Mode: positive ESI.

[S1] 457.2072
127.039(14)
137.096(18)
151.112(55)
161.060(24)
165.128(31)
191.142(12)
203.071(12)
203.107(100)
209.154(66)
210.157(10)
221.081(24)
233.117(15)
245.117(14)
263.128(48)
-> Ion formula probably C22H33O10+. Estimated probability 0.66. Retention time: 4.2 min.
Assigned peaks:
- 127.039 C6H7O3+
- 137.096 C9H13O+
- 151.112 C10H15O+
- 161.060 C10H9O2+
- 165.128 C11H17O+
- 191.142 C13H19O+
- 203.107 C13H15O2+
- 209.154 C13H21O2+
- 221.081 C12H13O4+
- 233.117 C14H17O3+
- 245.117 C15H17O3+
- 263.128 C15H19O4+

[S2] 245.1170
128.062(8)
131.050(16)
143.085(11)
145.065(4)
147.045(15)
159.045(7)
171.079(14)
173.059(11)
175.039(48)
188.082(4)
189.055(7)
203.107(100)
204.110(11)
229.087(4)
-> Ion C15H17O3+, likely [M+H]+ of C15H16O3; structure open. Estimated probability 0.85. Retention time: 4.2 min.
Possible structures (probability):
- Osthole, COc1ccc2ccc(=O)oc2c1CC=C(C)C as [M+H]+: 18%
- 8-tert-butyl-3,4-dihydrofuro[2,3-h]chromen-2-one, CC(C)(C)c1cc2c3c(ccc2o1)CCC(=O)O3 as [M+H]+: 4%
- 3-(5-methoxy-2,2-dimethylchromen-8-yl)propanoic acid, COc1ccc(CCC(=O)O)c2c1C=CC(C)(C)O2 as [M+H-H2O]+: 4%
- Cc1cc2c3c(coc3c1O)C(=O)CC2C(C)C as [M+H]+: 3%
- 3-(5-methoxy-2,2-dimethylchromen-6-yl)propanoic acid, COc1c(CCC(=O)O)ccc2c1C=CC(C)(C)O2 as [M+H-H2O]+: 3%
- not listed: 68%
Assigned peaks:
- 131.050 C9H7O+
- 143.085 C11H11+
- 147.045 C9H7O2+
- 159.045 C10H7O2+
- 173.059 C11H9O2+
- 175.039 C10H7O3+
- 189.055 C11H9O3+
- 203.107 C13H15O2+

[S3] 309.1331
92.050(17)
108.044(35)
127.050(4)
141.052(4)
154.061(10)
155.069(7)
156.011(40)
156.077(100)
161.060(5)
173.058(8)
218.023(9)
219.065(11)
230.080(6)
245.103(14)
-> Low-mass fragments fit 156.077 C6H10N3O2+, 154.061 C6H8N3O2+, 108.044 C6H6NO+, 92.050 C6H6N+. Retention time: 4.4 min.

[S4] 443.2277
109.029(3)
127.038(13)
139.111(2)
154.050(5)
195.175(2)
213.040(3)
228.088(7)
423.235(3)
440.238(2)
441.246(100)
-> Composition C22H35O9+; not identified further. Another ion of the same compound would help confirm this. Some main peaks are unassigned, so the spectrum may be mixed. Retention time: 4.5 min.

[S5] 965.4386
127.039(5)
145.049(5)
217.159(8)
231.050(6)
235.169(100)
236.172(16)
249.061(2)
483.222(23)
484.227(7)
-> Ion C48H69O20+, likely [2M+H]+ of C24H34O10; structure open. Another ion of the same compound would help confirm this. Estimated probability 0.81. Retention time: 4.5 min.
Assigned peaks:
- 127.039 C6H7O3+
- 145.049 C6H9O4+
- 217.159 C15H21O+
- 231.050 C9H11O7+
- 235.169 C15H23O2+
- 483.222 C24H35O10+

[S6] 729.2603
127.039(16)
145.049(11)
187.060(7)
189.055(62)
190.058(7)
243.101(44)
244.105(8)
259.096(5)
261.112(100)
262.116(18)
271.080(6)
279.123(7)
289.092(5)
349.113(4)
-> Low-mass fragments fit 145.049 C6H9O4+, 127.039 C6H7O3+. Retention time: 4.5 min.

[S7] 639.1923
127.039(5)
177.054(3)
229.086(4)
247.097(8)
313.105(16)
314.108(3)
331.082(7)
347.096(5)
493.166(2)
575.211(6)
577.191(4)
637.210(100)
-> Ion formula probably C29H35O16+. Some main peaks are unassigned, so the spectrum may be mixed. Retention time: 4.5 min.

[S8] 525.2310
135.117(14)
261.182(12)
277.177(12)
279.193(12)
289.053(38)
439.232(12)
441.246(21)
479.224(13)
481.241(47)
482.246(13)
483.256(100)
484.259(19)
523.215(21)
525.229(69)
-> Ion C24H38NaO11+, likely [M+Na]+ of C24H38O11; structure open. Estimated probability 0.95. Retention time: 4.5 min.
Assigned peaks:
- 135.117 C10H15+
- 261.182 C15H26NaO2+
- 277.177 C15H26NaO3+
- 279.193 C15H28NaO3+
- 289.053 C9H14NaO9+
- 439.232 C23H35O8+
- 441.246 C21H38NaO8+
- 479.224 C23H36NaO9+
- 481.241 C23H38NaO9+
- 525.229 precursor

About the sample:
Source given for the study: food metagenome
Instrument: maXis
Study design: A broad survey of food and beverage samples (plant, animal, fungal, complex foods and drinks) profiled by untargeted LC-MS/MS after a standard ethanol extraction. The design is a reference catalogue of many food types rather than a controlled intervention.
Sample: material: Orange_peel; method: C18 reverse phase UHPLC, ESI positive, Bruker maXis impact HD; extract: ethanol-water (19:1); setting: solid material, frozen; food category: food_source_plant
Project: GFOP - Food - Beverage - Data set 1
